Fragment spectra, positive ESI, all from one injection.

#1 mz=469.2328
dominant (over 40%) | 433.212 [C26H29N2O4+ (2 H2O lost)], 451.224 [C26H31N2O5+ (H2O lost)], 469.232 [C26H33N2O6+ precursor]
intermediate (10 to 40%) | 171.136, 361.224, 407.205, 434.215, 452.228, 467.223, 467.272
Annotation?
Tentative composition C26H33N2O6+. A better scan would help confirm this. RT 304 s.

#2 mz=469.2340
dominant (over 40%) | 433.210 [C26H29N2O4+ (2 H2O lost)], 469.233 [C26H33N2O6+ precursor]
intermediate (10 to 40%) | 434.215, 451.224 [C26H31N2O5+ (H2O lost)], 452.222
minor (up to 10%) | 171.136, 278.065 [C13H12NO6+], 389.217, 391.146, 467.237
Which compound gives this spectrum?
Tentative composition C26H33N2O6+. A better scan would help confirm this. RT 305 s.

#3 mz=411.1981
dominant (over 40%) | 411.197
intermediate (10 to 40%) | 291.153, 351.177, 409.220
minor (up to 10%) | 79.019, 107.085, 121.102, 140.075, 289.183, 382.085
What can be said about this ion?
Tentative composition C19H32NaO8+. RT 305 s.

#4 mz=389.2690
dominant (over 40%) | 325.254 [C23H33O+ (CH2O2 + H2O lost)], 371.258 [C24H35O3+ (H2O lost)]
intermediate (10 to 40%) | 147.117 [C11H15+], 326.257, 353.248 [C24H33O2+ (2 H2O lost)], 372.262
minor (up to 10%) | 199.148 [C15H19+], 307.242 [C23H31+ (CH6O4 lost)], 354.253, 389.266 [C24H37O4+ precursor]
Annotation?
[M+H]+ of C24H36O4; a weak lead is 3,12-Diketocholanic acid, CC(CCC(=O)O)C1CCC2C3CCC4CC(=O)CCC4(C)C3CC(=O)C12C or something close to it. Class: Steroids and steroid derivatives. RT 307 s.
Chance of each structure for C24H36O4 [M+H]+: 3,12-Diketocholanic acid, CC(CCC(=O)O)C1CCC2C3CCC4CC(=O)CCC4(C)C3CC(=O)C12C: 0.32; 7,12-Dioxo-5beta-cholan-24-oic acid, CC(CCC(=O)O)C1CCC2C3C(=O)CC4CCCCC4(C)C3CC(=O)C12C: 0.05; other: 0.63

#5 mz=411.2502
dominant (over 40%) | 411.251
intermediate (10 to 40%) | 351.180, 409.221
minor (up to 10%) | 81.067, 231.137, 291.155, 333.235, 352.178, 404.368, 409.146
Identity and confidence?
Tentative composition C24H36NaO4+. A better scan would help confirm this. RT 307 s.

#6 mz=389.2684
dominant (over 40%) | 325.254 [C23H33O+ (CH2O2 + H2O lost)], 371.259 [C24H35O3+ (H2O lost)]
intermediate (10 to 40%) | 147.118, 353.246 [C24H33O2+ (2 H2O lost)], 372.261, 389.267 [C24H37O4+ precursor]
minor (up to 10%) | 133.101 [C10H13+], 145.101 [C11H13+], 307.242 [C23H31+ (CH6O4 lost)], 326.251
Which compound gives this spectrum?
[M+H]+ of C24H36O4; a weak lead is 3,12-Diketocholanic acid, CC(CCC(=O)O)C1CCC2C3CCC4CC(=O)CCC4(C)C3CC(=O)C12C or something close to it. Class: Steroids and steroid derivatives. RT 307 s.
Chance of each structure for C24H36O4 [M+H]+: 3,12-Diketocholanic acid, CC(CCC(=O)O)C1CCC2C3CCC4CC(=O)CCC4(C)C3CC(=O)C12C: 0.32; 7,12-Dioxo-5beta-cholan-24-oic acid, CC(CCC(=O)O)C1CCC2C3C(=O)CC4CCCCC4(C)C3CC(=O)C12C: 0.05; other: 0.63

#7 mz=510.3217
dominant (over 40%) | 492.312 [C31H42NO4+ (H2O lost)]
intermediate (10 to 40%) | 339.268 [C24H35O+], 493.314, 510.320 [C31H44NO5+ precursor]
minor (up to 10%) | 201.164 [C15H21+], 215.178 [C16H23+], 218.080 [C12H12NO3+], 236.092 [C12H14NO4+], 321.257, 494.313
What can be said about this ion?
Tentative composition C31H44NO5+. Class: Steroids and steroid derivatives. RT 310 s.

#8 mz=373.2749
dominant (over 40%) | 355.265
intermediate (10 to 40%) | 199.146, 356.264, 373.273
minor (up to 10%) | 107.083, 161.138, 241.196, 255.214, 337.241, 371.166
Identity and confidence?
Tentative composition C24H37O3+. RT 310 s.

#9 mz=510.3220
dominant (over 40%) | 492.311 [C31H42NO4+ (H2O lost)]
intermediate (10 to 40%) | 339.269 [C24H35O+], 493.313, 510.323 [C31H44NO5+ precursor]
minor (up to 10%) | 119.086 [C9H11+], 133.098, 187.147 [C14H19+], 201.164 [C15H21+], 218.081 [C12H12NO3+], 236.088
Which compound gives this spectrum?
Tentative composition C31H44NO5+. Class: Steroids and steroid derivatives. RT 312 s.

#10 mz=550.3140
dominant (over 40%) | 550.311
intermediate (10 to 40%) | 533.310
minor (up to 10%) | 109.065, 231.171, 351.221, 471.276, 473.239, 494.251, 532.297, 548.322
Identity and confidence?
The ion is C31H45NNaO6+. This ion alone may not settle the call. RT 312 s.

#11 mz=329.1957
dominant (over 40%) | 149.132 [C11H17+]
intermediate (10 to 40%) | 79.054 [C6H7+], 93.069 [C7H9+], 107.084
minor (up to 10%) | 81.035, 105.073, 159.090, 161.135, 207.111, 321.166
What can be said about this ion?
Ion C17H29O6+, likely [M+H]+ of C17H28O6; structure open. A better scan would help confirm this. RT 313 s.

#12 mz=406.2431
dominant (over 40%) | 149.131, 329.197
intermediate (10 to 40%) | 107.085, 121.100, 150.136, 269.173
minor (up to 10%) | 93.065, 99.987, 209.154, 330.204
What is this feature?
Tentative composition C19H36NO8+. A better scan would help confirm this. Much of the strong signal is not assigned to this ion. RT 313 s.

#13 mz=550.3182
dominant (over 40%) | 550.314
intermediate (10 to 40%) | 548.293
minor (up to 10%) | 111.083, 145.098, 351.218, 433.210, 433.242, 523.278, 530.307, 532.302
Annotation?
Unassigned. RT 313 s.

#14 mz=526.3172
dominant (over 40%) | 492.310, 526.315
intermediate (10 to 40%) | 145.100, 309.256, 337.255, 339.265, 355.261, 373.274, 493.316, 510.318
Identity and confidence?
Tentative composition C31H44NO6+. A better scan would help confirm this. RT 313 s.

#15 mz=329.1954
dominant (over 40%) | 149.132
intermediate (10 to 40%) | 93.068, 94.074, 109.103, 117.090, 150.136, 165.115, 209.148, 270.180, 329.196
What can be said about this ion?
The ion is C17H29O6+. A better scan would help confirm this. RT 313 s.

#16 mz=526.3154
dominant (over 40%) | 309.258 [C23H33+], 526.317 [C31H44NO6+ precursor]
intermediate (10 to 40%) | 145.101 [C11H13+], 337.255, 355.261 [C24H35O2+], 356.265, 373.275 [C24H37O3+], 492.308
minor (up to 10%) | 201.166, 310.260
Annotation?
Ion C31H44NO6+, likely [M+H]+ of C31H43NO6; structure open. A better scan would help confirm this. RT 314 s.

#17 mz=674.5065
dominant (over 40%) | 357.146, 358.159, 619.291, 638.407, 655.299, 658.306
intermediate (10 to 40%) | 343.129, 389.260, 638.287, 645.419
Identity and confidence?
Tentative composition C33H72NO12+. A better scan would help confirm this. RT 315 s.

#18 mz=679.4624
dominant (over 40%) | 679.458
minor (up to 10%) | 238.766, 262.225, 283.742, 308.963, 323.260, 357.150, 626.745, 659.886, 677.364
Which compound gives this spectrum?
Tentative composition C33H68NaO12+. This ion alone may not settle the call. RT 315 s.

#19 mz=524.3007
dominant (over 40%) | 371.257 [C24H35O3+], 524.301 [C31H42NO6+ precursor]
intermediate (10 to 40%) | 145.099, 147.115, 154.048, 161.126, 307.240 [C23H31+], 325.253 [C23H33O+], 353.247 [C24H33O2+], 372.260
Identity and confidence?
Tentative composition C31H42NO6+. A better scan would help confirm this. RT 317 s.

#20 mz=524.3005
dominant (over 40%) | 371.256 [C24H35O3+], 524.303 [C31H42NO6+ precursor]
intermediate (10 to 40%) | 145.100 [C11H13+], 147.116 [C11H15+], 325.253 [C23H33O+], 353.248 [C24H33O2+], 372.265 [C24H36O3+•], 506.297
minor (up to 10%) | 136.040 [C7H6NO2+], 335.239
Annotation?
Tentative composition C31H42NO6+. A better scan would help confirm this. RT 318 s.

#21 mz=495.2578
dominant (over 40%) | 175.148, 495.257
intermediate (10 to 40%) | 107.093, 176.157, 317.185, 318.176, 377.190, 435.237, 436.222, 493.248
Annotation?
Tentative composition C24H40NaO9+. A better scan would help confirm this. RT 318 s.

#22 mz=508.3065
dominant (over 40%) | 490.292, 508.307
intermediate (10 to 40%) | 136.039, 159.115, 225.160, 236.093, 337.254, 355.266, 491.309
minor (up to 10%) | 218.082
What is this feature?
No confident match or formula. RT 319 s.

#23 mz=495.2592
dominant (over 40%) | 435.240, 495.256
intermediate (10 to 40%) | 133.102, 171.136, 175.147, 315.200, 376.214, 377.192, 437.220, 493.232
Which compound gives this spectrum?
Tentative composition C24H40NaO9+. A better scan would help confirm this. RT 320 s.

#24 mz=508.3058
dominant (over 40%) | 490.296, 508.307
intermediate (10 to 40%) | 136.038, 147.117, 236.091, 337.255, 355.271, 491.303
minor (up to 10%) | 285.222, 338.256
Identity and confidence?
Precursor loses H2O to 490.296. By mass alone: 147.117 C11H15+. RT 320 s.

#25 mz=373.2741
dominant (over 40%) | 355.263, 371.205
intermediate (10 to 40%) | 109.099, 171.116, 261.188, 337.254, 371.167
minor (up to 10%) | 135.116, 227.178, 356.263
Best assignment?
Tentative composition C24H37O3+. Much of the strong signal is not assigned to this ion. RT 324 s.

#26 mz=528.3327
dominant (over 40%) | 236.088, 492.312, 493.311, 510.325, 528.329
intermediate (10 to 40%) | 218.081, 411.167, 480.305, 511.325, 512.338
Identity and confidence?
Tentative composition C31H46NO6+. RT 325 s.

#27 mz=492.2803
dominant (over 40%) | 175.149 [C13H19+], 415.236
intermediate (10 to 40%) | 105.069 [C8H9+], 107.084 [C8H11+], 119.086 [C9H11+], 133.102, 176.156 [C13H20+•], 355.202
minor (up to 10%) | 147.115, 444.149
What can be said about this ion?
Ion C23H42NO10+, likely [M+NH4]+ of C23H38O10; structure open. A better scan would help confirm this. RT 325 s.

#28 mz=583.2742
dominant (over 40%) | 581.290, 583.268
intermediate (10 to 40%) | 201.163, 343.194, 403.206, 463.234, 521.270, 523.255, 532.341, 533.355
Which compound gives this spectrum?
No annotation. RT 326 s.

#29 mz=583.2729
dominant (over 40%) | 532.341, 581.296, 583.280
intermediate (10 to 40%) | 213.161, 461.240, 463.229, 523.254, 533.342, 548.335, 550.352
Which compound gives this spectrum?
Precursor loses C2H4O2 to 523.254. RT 327 s.

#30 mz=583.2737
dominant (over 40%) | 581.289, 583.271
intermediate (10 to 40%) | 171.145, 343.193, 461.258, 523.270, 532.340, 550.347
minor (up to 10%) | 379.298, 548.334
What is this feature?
Tentative composition C27H44NaO12+. A better scan would help confirm this. RT 329 s.

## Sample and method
Sample origin: Homo sapiens
MS platform: maXis
Study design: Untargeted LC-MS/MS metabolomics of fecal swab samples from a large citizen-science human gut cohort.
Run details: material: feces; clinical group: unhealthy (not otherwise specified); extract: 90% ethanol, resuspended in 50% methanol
Title: AmericanGut3K dataset
Repository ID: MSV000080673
